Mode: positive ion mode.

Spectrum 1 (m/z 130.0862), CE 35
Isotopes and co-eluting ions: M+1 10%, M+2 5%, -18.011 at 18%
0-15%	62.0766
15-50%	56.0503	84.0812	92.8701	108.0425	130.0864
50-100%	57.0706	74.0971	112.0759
Likely formula C6H11NO2 ([M+H]+, ion C6H12NO2+). Confidence 0.87. Elutes at 2.1 min.
Peak assignments: 56.0503 C3H6N+ loss of C3H6O2 | 57.0706 C4H9+ loss of C2H3NO2 | 74.0971 C4H12N+ loss of C2O2 | 84.0812 C5H10N+ loss of CH2O2 | 112.0759 C6H10NO+ loss of H2O | 130.0864 C6H12NO2+ (precursor)
Structure candidates for C6H11NO2 [M+H]+, most likely first: 2-iminohexanoic acid, CCCCC(=N)C(=O)O (0.07) | 2-imino-3-methylpentanoic acid, CCC(C)C(=N)C(=O)O (0.07) | N-(2-methylpropyl)-2-oxoacetamide, CC(C)CNC(=O)C=O (0.06) | not listed (0.80)

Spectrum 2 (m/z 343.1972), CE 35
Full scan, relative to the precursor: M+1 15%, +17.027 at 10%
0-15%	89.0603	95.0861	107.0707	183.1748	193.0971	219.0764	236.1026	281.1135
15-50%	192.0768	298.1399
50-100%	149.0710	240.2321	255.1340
Best ion formula, uncertain: C15H27N4O5+. The call may need more than this one scan. Elutes at 2.3 min.

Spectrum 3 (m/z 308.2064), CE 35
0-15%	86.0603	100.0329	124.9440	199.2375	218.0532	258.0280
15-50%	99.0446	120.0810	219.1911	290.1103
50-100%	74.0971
By mass alone: 120.0810 C8H10N+, 99.0446 C5H7O2+, 86.0603 C4H8NO+. Commonly read as 120.0810 (phenylalanine immonium), though other structures fit. No confident formula. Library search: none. Elutes at 2.4 min.

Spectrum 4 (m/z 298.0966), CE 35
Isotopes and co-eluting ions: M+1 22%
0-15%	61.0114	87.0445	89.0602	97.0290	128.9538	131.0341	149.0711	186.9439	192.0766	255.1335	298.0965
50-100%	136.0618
Likely 5'-methylthioadenosine, CSCC1OC(n2cnc3c(N)ncnc32)C(O)C1O or a close isomer (C11H15N5O3S, [M+H]+). Confidence 0.72. Elutes at 2.7 min.
Peak assignments: 61.0114 C2H5S+ | 87.0445 C4H7O2+ | 136.0618 C5H6N5+ | 149.0711 C8H9N2O+ | 298.0965 C11H16N5O3S+ (precursor)
Structure candidates for C11H15N5O3S [M+H]+, most likely first: 5'-methylthioadenosine, CSCC1OC(n2cnc3c(N)ncnc32)C(O)C1O (0.42) | not listed (0.58)

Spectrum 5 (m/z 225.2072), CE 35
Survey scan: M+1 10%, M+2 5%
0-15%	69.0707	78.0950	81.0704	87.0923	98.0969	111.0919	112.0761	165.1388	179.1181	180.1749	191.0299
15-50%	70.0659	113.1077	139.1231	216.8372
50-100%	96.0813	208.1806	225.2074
Likely formula C12H24N4 ([M+H]+, ion C12H25N4+). Confidence 0.90. Elutes at 2.8 min.
Peak assignments: 69.0707 C5H9+ | 70.0659 C4H8N+ | 81.0704 C6H9+ | 87.0923 C4H11N2+ | 96.0813 C6H10N+ | 98.0969 C6H12N+ | 111.0919 C6H11N2+ | 113.1077 C6H13N2+ | 139.1231 C8H15N2+ loss of C4H10N2 | 165.1388 C10H17N2+ loss of C2H8N2 | 208.1806 C12H22N3+ loss of NH3 | 225.2074 C12H25N4+ (precursor)
Structure candidates for C12H24N4 [M+H]+, most likely first: CC1CC2NC(C)NC3NC(C)CC(N1)C23 (0.14) | 5,12-dimethyl-1,4,8,11-tetrazacyclotetradeca-4,11-diene, CC1=NCCNCCC(C)=NCCNCC1 (0.10) | CC1CC2NC(C)CC3NC(C)CC(N1)N32 (0.04) | not listed (0.72)

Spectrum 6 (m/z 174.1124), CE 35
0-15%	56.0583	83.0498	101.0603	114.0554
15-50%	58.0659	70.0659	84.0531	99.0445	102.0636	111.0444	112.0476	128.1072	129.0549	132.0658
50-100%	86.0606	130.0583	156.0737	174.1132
Composition C8H16NO3+; not identified further. Confidence 0.99. The spectrum may be mixed. Elutes at 3.3 min.
Peak assignments: 58.0659 C3H8N+ | 70.0659 C4H8N+ | 83.0498 C5H7O+ loss of C3H9NO2 | 86.0606 C4H8NO+ loss of C4H8O2 | 99.0445 C5H7O2+ loss of C3H9NO | 101.0603 C5H9O2+ loss of C3H7NO | 111.0444 C6H7O2+ loss of C2H9NO | 114.0554 C5H8NO2+ loss of C3H8O | 128.1072 C7H14NO+ loss of CH2O2 | 129.0549 C6H9O3+ loss of C2H7N | 132.0658 C5H10NO3+ loss of C3H6 | 174.1132 C8H16NO3+ (precursor)

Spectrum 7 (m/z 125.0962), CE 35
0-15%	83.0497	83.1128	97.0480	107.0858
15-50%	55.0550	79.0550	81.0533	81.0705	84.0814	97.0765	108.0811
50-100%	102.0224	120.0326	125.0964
By mass alone: 107.0858 C8H11+, 97.0765 C5H9N2+, 84.0814 C5H10N+, 83.0497 C5H7O+, 81.0705 C6H9+. Commonly read as 84.0814 (lysine or pipecolate immonium), though other structures fit. No confident formula. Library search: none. The spectrum may be mixed. Elutes at 3.9 min.

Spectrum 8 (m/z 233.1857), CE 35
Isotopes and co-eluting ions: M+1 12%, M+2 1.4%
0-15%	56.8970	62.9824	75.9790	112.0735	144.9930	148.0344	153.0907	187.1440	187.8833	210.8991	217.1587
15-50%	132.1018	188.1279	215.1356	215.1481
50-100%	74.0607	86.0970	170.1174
Best ion formula, uncertain: C11H25N2O3+. Confidence 0.64. Elutes at 3.9 min.
Peak assignments: 74.0607 C3H8NO+ | 86.0970 C5H12N+ | 132.1018 C6H14NO2+ | 170.1174 C9H16NO2+ loss of C2H9NO | 187.1440 C9H19N2O2+ loss of C2H6O | 188.1279 C9H18NO3+ loss of C2H7N

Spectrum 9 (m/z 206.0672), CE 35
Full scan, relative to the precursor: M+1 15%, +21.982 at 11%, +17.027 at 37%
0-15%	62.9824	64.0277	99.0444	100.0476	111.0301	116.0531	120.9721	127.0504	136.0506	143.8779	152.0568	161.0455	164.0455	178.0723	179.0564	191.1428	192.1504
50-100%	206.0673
Best ion formula, uncertain: C8H8N5O2+. Confidence 0.61. Elutes at 4.1 min.
Peak assignments: 136.0506 C6H6N3O+ loss of C2H2N2O | 152.0568 C5H6N5O+ loss of C3H2O | 161.0455 C7H5N4O+ loss of CH3NO | 164.0455 C7H6N3O2+ loss of CH2N2 | 178.0723 C7H8N5O+ loss of CO | 179.0564 C7H7N4O2+ loss of HCN | 206.0673 C8H8N5O2+ (precursor)
Structure candidates for C8H7N5O2 [M+H]+, most likely first: fpreQ1, NC1=NC(=O)C2=C(CNC=O)C=NC2=N1 (0.16) | not listed (0.84)

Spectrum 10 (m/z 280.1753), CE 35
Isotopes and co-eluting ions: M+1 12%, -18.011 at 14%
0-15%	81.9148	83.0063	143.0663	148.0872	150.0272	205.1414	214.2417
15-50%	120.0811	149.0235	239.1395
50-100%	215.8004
By mass alone: 148.0872 C8H10N3+. No confident formula. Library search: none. Elutes at 4.5 min.

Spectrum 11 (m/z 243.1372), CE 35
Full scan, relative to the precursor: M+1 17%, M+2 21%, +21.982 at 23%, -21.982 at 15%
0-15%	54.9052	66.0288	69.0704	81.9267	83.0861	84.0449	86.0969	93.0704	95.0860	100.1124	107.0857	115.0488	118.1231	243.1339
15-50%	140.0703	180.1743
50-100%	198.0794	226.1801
Mass differences fit C2H7N to 198.0794. By mass alone: 118.1231 C6H16NO+, 107.0857 C8H11+, 100.1124 C6H14N+, 95.0860 C7H11+, 93.0704 C7H9+, 86.0969 C5H12N+, 83.0861 C6H11+, 69.0704 C5H9+. No confident formula. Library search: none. Elutes at 5.3 min.

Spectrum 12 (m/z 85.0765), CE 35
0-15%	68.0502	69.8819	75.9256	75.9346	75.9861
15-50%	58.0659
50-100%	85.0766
Mass differences fit NH3 to 68.0502, HCN to 58.0659. No confident formula. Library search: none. Elutes at 6.0 min.

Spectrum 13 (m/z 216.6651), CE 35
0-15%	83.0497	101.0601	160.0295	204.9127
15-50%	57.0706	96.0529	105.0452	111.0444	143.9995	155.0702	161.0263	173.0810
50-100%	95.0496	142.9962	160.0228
No confident formula. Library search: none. Elutes at 6.2 min.

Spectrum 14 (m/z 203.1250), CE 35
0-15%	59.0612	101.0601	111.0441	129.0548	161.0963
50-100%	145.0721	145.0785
By mass alone: 129.0548 C6H9O3+. No confident formula. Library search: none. Elutes at 6.3 min.

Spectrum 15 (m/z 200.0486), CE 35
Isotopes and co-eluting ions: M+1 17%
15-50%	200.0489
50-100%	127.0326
Best ion formula, uncertain: C7H10N3O2S+. Confidence 0.81. Elutes at 6.5 min.
Peak assignments: 127.0326 C5H7N2S+ loss of C2H3NO2 | 200.0489 C7H10N3O2S+ (precursor)

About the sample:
Mass spectrometer: Q Exactive
Sample metadata: material: marine particulate matter on filter; latitude and longitude as deposited: 48.15 N, 123.01 W; treatment: 13C7,15N-labelled homarine; setting: Puget Sound seawater, 8 m depth, summer; method: HILIC positive mode DDA; time: 48 hours; dose: 90 nM
Project: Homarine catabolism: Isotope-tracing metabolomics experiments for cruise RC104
